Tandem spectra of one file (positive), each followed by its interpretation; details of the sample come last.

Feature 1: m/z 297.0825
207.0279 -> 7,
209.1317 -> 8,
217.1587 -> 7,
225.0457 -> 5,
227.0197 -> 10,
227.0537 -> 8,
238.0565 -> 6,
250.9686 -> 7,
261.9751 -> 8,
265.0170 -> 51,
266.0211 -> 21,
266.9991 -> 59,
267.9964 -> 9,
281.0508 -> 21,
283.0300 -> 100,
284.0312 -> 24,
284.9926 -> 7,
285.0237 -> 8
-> Likely siloxane background ion. This scan alone may not settle the call. (p = 0.93). Retention 7.0 min.

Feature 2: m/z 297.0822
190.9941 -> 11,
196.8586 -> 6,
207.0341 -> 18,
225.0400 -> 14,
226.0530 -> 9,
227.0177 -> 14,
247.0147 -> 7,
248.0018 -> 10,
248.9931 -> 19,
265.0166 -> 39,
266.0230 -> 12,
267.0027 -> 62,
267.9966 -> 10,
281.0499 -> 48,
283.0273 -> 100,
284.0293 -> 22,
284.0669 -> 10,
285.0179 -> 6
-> Likely siloxane background ion. This scan alone may not settle the call. (p = 0.93). Retention 7.8 min.

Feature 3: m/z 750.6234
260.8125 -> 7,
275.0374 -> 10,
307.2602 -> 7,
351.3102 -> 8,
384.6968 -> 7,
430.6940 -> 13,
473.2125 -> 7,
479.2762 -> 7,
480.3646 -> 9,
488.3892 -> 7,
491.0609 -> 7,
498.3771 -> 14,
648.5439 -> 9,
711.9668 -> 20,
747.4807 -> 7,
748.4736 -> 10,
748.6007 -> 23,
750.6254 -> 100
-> Best ion formula, uncertain: C45H84NO7+. Retention 8.0 min.

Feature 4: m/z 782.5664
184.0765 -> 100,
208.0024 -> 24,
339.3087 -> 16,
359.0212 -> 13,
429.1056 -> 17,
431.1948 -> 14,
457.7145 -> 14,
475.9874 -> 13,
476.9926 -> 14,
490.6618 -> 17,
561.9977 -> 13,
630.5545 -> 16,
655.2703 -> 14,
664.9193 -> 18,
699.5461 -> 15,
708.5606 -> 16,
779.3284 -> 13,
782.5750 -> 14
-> Composition C44H81NO8P+; not identified further. This scan alone may not settle the call. Retention 8.2 min.

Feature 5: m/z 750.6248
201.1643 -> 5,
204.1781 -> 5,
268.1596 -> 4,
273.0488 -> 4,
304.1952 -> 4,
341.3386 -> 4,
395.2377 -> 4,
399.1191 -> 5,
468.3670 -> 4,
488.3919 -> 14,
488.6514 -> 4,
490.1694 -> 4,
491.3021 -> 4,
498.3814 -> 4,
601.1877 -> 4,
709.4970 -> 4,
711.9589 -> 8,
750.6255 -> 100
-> Best ion formula, uncertain: C45H84NO7+. This scan alone may not settle the call. Retention 8.4 min.

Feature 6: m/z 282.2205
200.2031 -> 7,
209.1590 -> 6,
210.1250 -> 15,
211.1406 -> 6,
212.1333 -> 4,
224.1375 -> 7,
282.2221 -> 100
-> Best ion formula, uncertain: C20H28N+. This scan alone may not settle the call. Retention 8.4 min.

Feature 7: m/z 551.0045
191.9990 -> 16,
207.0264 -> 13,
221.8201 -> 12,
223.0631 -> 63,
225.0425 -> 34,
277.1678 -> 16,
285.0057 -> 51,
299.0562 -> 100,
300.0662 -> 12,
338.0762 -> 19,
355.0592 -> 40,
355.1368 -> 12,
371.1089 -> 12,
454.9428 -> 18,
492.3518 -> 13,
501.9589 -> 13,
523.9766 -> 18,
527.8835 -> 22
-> Likely siloxane background ion. This scan alone may not settle the call. (p = 0.84). Retention 8.6 min.

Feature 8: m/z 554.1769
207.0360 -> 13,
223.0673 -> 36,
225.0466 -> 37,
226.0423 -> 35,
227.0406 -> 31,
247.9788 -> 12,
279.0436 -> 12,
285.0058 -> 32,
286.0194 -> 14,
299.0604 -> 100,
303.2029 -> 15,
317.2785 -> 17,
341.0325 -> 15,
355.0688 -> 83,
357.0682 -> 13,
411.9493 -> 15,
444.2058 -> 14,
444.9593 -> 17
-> Likely siloxane background ion. This scan alone may not settle the call. (p = 0.93). Retention 8.6 min.

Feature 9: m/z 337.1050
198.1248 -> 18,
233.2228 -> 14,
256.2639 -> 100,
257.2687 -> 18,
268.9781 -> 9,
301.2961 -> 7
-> Best ion formula, uncertain: C20H17O5+. Possibly formed in the source. Much of the strong signal is not assigned to this ion. Retention 8.9 min.

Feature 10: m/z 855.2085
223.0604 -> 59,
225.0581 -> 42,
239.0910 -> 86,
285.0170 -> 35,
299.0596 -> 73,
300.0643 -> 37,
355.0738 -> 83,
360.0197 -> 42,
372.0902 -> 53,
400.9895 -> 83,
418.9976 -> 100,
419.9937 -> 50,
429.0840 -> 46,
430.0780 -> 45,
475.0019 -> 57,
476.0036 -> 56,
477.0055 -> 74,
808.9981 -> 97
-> Best ion formula, uncertain: C42H40NaO18+. This scan alone may not settle the call. (p = 0.76). Retention 9.0 min.

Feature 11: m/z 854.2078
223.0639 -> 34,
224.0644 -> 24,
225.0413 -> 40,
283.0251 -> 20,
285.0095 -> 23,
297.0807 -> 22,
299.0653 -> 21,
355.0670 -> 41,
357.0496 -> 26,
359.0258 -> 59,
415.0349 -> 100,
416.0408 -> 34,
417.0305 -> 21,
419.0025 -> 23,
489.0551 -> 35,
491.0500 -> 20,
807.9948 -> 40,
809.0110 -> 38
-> Likely siloxane background ion. (p = 0.95). Retention 9.2 min.

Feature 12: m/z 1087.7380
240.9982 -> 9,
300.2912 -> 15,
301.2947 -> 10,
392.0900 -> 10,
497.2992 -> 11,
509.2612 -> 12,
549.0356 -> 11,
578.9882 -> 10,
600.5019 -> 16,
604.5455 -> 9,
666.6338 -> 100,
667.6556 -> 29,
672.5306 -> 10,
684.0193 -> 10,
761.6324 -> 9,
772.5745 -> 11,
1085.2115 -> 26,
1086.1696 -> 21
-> Best ion formula, uncertain: C54H108N2O17P+. Retention 9.2 min.

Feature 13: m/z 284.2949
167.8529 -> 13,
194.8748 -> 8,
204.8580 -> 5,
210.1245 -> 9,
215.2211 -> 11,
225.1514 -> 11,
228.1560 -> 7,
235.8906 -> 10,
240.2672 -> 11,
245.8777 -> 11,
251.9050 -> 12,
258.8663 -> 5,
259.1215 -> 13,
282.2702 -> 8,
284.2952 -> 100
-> Best ion formula, uncertain: C18H38NO+. Retention 9.5 min.

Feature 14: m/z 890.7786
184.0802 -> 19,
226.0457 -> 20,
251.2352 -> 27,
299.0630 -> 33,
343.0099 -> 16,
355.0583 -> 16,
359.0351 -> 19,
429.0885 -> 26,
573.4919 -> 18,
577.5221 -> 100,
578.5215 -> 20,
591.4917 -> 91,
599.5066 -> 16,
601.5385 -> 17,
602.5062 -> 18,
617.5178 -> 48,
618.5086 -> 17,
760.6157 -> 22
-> Best ion formula, uncertain: C55H104NO7+. This scan alone may not settle the call. Retention 9.5 min.

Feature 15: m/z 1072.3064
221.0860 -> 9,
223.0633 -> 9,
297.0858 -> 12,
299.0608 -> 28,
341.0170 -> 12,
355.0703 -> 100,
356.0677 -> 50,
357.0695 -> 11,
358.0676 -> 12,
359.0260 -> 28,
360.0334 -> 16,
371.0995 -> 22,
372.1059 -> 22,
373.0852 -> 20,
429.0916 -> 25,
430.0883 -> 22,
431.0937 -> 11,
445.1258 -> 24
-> Likely siloxane background ion. (p = 0.95). Retention 9.5 min.

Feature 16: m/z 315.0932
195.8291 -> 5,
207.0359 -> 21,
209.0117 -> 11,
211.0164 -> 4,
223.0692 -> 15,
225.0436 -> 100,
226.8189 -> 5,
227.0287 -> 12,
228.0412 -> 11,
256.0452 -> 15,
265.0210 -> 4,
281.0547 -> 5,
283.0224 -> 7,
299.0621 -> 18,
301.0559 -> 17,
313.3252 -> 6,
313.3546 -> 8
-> Likely siloxane background ion. (p = 0.95). Retention 9.6 min.

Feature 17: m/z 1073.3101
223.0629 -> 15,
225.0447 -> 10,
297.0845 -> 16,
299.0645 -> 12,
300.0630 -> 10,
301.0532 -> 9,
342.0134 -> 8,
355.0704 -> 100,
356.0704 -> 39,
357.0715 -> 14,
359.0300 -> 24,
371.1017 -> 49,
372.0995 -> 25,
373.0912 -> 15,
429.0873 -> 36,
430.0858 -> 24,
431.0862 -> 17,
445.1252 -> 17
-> Likely siloxane background ion. (p = 0.95). Retention 9.6 min.

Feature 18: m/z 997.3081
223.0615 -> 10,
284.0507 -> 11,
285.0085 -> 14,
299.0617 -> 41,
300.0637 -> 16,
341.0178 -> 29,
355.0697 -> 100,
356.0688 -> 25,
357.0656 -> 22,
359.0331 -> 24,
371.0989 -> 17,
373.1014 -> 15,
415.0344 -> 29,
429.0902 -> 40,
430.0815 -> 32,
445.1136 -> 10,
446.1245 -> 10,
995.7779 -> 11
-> Likely siloxane background ion. This scan alone may not settle the call. (p = 0.93). Retention 10.0 min.

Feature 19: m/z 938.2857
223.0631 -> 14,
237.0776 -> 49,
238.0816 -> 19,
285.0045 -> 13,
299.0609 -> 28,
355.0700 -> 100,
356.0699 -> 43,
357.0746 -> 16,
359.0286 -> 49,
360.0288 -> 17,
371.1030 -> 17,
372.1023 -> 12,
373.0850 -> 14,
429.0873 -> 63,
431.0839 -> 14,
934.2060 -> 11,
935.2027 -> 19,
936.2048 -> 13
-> Likely siloxane background ion. (p = 0.95). Retention 10.1 min.

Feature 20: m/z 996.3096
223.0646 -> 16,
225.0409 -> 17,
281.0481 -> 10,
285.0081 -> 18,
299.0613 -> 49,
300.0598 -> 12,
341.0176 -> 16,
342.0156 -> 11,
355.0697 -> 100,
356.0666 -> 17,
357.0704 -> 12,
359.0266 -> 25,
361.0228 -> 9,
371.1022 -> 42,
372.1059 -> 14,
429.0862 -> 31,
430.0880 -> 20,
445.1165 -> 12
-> Likely siloxane background ion. (p = 0.95). Retention 10.1 min.

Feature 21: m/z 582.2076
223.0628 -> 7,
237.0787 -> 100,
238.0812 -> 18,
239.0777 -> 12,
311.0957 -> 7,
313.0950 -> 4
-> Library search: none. Tentative formulas, best first: C29H32N3O10+ (score 0.10, explains 77%). Retention 10.2 min.

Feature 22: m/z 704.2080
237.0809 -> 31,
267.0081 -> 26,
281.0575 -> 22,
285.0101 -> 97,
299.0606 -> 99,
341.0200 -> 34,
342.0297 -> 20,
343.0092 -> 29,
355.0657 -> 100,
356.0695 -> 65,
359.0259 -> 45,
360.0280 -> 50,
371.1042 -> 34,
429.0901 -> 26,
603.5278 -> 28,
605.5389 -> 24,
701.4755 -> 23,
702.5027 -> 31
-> Likely siloxane background ion. This scan alone may not settle the call. (p = 0.93). Retention 10.2 min.

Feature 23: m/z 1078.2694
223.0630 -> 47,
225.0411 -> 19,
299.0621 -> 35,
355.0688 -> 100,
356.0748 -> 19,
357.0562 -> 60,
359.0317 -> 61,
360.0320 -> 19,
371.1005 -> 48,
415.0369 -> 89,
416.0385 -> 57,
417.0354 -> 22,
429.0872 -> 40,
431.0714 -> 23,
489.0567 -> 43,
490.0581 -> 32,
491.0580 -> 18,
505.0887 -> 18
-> Likely siloxane background ion. (p = 0.95). Retention 10.4 min.

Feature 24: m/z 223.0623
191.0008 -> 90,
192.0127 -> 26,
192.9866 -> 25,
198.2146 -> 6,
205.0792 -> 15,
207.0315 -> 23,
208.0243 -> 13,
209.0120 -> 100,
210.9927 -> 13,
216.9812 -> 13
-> Likely metal adduct ion. (p = 0.68). Retention 10.4 min.

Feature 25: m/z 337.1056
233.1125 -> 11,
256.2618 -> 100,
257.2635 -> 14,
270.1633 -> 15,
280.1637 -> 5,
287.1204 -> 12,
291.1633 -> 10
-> Best ion formula, uncertain: C20H17O5+. Possibly formed in the source. Much of the strong signal is not assigned to this ion. Retention 10.9 min.

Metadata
Instrument: maXis
Study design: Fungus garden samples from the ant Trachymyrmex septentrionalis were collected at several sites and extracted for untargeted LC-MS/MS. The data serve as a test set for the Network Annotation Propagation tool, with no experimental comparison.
Run details: method: C18 reversed phase, ESI, maXis Q-TOF; run type: blank
Data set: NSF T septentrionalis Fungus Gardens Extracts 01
